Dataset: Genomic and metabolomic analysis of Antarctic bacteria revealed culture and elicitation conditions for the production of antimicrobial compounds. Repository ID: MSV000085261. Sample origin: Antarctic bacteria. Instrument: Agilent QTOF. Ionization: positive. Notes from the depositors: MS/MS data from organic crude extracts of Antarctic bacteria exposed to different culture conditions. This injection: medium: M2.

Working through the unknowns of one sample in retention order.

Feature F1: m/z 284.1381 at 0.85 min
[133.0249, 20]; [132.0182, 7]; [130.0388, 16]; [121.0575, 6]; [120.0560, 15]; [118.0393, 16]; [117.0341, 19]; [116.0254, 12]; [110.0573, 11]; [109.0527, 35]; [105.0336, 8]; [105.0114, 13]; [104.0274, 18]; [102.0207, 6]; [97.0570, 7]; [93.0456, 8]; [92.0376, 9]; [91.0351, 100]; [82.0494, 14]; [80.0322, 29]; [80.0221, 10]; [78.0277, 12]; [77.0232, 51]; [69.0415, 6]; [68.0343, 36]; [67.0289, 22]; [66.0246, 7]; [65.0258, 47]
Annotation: Ion formula C16H18N3O2+; adduct and structure open. A better scan would help confirm this. Much of the strong signal is not assigned to this ion.

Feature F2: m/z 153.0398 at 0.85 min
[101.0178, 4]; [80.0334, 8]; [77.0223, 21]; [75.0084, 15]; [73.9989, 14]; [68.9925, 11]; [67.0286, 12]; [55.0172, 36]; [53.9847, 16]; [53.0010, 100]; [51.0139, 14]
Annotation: Best ion formula, uncertain: C5H5N4O2+. A better scan would help confirm this.
Peak assignments: 67.0286 C3H3N2+ | 55.0172 C3H3O+ | 53.0010 C3HO+
Candidates for C5H4N4O2 [M+H]+, with the chance of each: methyl 3-diazopyrazole-4-carboxylate, COC(=O)C1=CN=NC1=[N+]=[N-] 11% | something else 89%

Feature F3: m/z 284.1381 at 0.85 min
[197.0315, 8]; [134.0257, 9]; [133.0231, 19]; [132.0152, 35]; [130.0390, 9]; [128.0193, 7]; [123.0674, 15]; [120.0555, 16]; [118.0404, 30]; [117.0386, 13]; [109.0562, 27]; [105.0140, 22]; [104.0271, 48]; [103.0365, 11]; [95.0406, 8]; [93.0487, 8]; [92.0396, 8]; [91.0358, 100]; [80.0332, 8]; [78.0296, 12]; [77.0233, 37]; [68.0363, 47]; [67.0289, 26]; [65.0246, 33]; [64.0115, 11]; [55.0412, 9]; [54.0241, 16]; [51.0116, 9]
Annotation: C16H18N3O2+; most likely C16H17N3O2 as [M+H]+. No structure assigned. A better scan would help confirm this.
Peak assignments: 130.0390 C7H4N3+ | 120.0555 C6H6N3+ | 118.0404 C6H4N3+ | 67.0289 C3H3N2+

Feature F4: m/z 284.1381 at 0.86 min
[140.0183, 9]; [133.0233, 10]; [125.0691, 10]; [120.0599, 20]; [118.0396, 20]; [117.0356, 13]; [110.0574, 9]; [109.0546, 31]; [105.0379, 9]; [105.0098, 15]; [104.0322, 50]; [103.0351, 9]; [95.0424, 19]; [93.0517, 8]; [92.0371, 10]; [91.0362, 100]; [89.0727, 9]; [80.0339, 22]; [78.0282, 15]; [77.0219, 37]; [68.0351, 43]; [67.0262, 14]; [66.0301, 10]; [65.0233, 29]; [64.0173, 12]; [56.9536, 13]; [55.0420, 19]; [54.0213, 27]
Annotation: C16H18N3O2+; most likely C16H17N3O2 as [M+H]+. No structure assigned. A better scan would help confirm this.
Peak assignments: 125.0691 C6H9N2O+ | 118.0396 C6H4N3+ | 64.0173 C4H2N+

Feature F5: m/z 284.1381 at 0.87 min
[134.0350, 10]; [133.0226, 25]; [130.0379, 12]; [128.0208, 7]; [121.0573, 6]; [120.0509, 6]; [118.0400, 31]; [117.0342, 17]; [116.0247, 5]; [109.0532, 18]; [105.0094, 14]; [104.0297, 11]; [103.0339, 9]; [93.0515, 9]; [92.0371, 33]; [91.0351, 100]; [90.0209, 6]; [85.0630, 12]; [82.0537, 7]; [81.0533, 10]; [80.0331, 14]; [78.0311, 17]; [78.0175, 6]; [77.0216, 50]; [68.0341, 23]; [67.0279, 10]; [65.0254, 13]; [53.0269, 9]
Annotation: Ion formula C16H18N3O2+; adduct and structure open. A better scan would help confirm this.

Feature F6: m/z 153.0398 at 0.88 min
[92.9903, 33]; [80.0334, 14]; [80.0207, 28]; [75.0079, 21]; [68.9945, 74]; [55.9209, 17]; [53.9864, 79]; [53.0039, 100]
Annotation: Best ion formula, uncertain: C5H5N4O2+. A better scan would help confirm this. Much of the strong signal is not assigned to this ion.

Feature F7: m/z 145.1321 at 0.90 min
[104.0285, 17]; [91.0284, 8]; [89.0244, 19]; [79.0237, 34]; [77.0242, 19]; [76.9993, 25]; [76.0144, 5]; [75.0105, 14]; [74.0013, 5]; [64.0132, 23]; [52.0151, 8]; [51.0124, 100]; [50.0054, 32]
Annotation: Best ion formula, uncertain: C7H17N2O+. A better scan would help confirm this. Much of the strong signal is not assigned to this ion.

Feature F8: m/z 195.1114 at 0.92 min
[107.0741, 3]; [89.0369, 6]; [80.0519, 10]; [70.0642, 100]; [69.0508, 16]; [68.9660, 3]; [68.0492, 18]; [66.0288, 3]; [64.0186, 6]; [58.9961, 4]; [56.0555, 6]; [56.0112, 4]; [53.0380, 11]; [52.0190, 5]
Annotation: [M+H]+ of C10H14N2O2; probably O=C1C2CCCN2C(=O)C2CCCN12 or a near isomer.
Peak assignments: 89.0369 C7H5+ | 70.0642 C4H8N+ | 68.0492 C4H6N+ | 64.0186 C4H2N+ | 53.0380 C4H5+ | 52.0190 C3H2N+
Candidates for C10H14N2O2 [M+H]+, with the chance of each: O=C1C2CCCN2C(=O)C2CCCN12 71% | C=CCC1NC(=O)C2CCCN2C1=O 5% | something else 24%

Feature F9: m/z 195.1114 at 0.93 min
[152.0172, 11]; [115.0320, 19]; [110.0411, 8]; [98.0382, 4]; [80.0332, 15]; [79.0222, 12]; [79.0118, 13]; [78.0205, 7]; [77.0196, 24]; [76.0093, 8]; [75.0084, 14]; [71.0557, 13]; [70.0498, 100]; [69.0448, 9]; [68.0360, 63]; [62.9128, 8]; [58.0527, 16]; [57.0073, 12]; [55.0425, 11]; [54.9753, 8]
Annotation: Best ion formula, uncertain: C10H15N2O2+. A better scan would help confirm this. Much of the strong signal is not assigned to this ion.

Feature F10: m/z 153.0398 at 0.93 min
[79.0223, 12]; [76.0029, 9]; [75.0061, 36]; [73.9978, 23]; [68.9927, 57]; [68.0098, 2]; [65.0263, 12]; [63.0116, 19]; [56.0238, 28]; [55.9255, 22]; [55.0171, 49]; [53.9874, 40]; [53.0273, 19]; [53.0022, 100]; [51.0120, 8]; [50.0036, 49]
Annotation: Best ion formula, uncertain: C5H5N4O2+. A better scan would help confirm this.
Peak assignments: 55.0171 C3H3O+ | 53.0022 C3HO+ | 50.0036 C3N+
Candidates for C5H4N4O2 [M+H]+, with the chance of each: methyl 3-diazopyrazole-4-carboxylate, COC(=O)C1=CN=NC1=[N+]=[N-] 11% | something else 89%

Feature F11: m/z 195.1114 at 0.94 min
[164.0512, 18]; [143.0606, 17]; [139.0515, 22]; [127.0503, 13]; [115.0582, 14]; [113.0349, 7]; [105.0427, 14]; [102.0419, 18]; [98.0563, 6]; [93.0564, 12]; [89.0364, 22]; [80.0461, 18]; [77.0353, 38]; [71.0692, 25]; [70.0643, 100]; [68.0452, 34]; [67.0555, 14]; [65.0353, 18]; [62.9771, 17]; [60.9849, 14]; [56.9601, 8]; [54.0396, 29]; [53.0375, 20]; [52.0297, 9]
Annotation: Ion formula C10H15N2O2+; adduct and structure open. A better scan would help confirm this.
Peak assignments: 143.0606 C9H7N2+ | 127.0503 C5H7N2O2+ | 113.0349 C4H5N2O2+ | 70.0643 C4H8N+ | 67.0555 C5H7+ | 53.0375 C4H5+

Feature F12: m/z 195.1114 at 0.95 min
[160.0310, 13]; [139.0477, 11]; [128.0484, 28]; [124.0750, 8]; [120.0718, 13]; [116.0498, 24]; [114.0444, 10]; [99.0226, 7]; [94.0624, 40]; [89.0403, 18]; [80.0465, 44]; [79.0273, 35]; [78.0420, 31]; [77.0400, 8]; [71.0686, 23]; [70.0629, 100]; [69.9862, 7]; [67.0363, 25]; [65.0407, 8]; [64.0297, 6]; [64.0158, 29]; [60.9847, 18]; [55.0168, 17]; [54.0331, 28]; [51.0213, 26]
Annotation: Ion formula C10H15N2O2+; adduct and structure open. A better scan would help confirm this. Much of the strong signal is not assigned to this ion.

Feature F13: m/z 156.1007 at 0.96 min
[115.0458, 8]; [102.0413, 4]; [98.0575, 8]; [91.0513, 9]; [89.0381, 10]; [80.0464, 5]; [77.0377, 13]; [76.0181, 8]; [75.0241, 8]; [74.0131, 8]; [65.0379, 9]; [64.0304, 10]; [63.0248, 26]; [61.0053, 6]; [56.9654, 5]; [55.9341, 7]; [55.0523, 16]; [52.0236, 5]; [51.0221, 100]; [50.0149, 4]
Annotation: Best ion formula, uncertain: C8H14NO2+. A better scan would help confirm this.
Peak assignments: 89.0381 C7H5+ | 77.0377 C6H5+ | 65.0379 C5H5+ | 51.0221 C4H3+

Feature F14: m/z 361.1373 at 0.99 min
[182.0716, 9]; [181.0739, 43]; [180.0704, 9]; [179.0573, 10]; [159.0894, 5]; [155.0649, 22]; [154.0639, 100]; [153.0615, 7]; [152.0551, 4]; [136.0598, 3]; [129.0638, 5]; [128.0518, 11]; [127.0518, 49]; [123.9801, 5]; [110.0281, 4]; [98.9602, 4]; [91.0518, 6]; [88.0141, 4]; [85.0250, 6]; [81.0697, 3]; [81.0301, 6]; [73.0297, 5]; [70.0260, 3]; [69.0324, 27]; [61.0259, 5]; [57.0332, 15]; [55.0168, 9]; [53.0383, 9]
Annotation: Mass differences fit C6H12O6 to 181.0739. Small ions: 57.0332 C3H5O+, 55.0168 C3H3O+.

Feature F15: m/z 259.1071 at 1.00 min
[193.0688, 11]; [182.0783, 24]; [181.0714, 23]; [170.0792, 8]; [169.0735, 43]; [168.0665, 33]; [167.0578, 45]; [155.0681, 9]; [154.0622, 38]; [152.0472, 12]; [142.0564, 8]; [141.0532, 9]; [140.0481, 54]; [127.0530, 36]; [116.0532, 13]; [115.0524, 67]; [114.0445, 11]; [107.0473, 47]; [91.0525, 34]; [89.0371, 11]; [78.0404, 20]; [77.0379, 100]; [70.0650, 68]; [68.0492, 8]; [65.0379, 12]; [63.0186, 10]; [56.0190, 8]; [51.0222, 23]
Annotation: C14H15N2O3+; most likely C14H14N2O3 as [M+H]+. No structure assigned.
Peak assignments: 168.0665 C8H10NO3+ | 140.0481 C10H6N+ | 127.0530 C10H7+ | 115.0524 C9H7+ | 107.0473 C7H7O+ | 91.0525 C7H7+ | 89.0371 C7H5+ | 77.0379 C6H5+ | 70.0650 C4H8N+ | 68.0492 C4H6N+ | 65.0379 C5H5+ | 51.0222 C4H3+

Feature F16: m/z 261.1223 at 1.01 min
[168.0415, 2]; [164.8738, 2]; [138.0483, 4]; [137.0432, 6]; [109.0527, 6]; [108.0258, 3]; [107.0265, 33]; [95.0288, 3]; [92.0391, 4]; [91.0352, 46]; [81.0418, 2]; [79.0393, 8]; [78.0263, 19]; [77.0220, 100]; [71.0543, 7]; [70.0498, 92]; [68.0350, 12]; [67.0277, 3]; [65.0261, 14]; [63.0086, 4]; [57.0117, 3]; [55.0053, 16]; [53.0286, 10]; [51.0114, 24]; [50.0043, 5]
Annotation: Ion formula C14H17N2O3+; adduct and structure open. A better scan would help confirm this.

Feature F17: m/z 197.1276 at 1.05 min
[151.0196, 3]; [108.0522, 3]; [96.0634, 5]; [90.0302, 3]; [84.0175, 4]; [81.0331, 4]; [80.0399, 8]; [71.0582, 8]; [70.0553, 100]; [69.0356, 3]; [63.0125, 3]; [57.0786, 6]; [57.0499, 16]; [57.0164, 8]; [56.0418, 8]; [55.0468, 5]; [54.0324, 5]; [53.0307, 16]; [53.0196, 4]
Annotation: Best ion formula, uncertain: C10H17N2O2+. A better scan would help confirm this. Much of the strong signal is not assigned to this ion.

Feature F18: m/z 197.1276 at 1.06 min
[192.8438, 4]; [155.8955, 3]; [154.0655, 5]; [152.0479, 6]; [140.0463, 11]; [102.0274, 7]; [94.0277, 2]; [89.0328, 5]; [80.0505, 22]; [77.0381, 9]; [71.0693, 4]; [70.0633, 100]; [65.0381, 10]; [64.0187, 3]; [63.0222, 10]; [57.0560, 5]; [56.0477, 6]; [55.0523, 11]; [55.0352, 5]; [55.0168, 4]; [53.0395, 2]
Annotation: Best ion formula, uncertain: C10H17N2O2+.
Peak assignments: 89.0328 C2H5N2O2+ | 80.0505 C5H6N+ | 77.0381 C6H5+ | 70.0633 C4H8N+ | 65.0381 C5H5+ | 63.0222 C5H3+ | 56.0477 C3H6N+ | 55.0168 C3H3O+

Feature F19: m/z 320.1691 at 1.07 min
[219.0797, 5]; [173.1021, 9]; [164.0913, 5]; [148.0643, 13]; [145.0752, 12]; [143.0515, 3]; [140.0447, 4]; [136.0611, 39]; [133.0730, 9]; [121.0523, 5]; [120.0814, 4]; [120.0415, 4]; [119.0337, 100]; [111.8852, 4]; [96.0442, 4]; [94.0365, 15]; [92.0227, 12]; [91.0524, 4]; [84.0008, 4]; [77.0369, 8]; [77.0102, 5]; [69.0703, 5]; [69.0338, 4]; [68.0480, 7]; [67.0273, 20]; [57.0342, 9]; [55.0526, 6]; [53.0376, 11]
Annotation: C15H22N5O3+; most likely C15H21N5O3 as [M+H]+. No structure assigned.
Peak assignments: 173.1021 C6H13N4O2+ | 164.0913 C7H10N5+ | 145.0752 C9H9N2+ | 136.0611 C5H6N5+ | 120.0814 C8H10N+ | 119.0337 C5H3N4+ | 96.0442 C5H6NO+ | 92.0227 C4H2N3+ | 77.0369 C6H5+ | 69.0703 C5H9+ | 68.0480 C4H6N+ | 67.0273 C3H3N2+ | 57.0342 C3H5O+ | 55.0526 C4H7+ | 53.0376 C4H5+
Candidates for C15H21N5O3 [M+H]+, with the chance of each: CC(C)=CCNc1ncnc2c1ncn2C1CC(O)C(CO)O1 6% | OCC1OC(n2cnc3c(NC4CCCC4)ncnc32)CC1O 6% | something else 88%
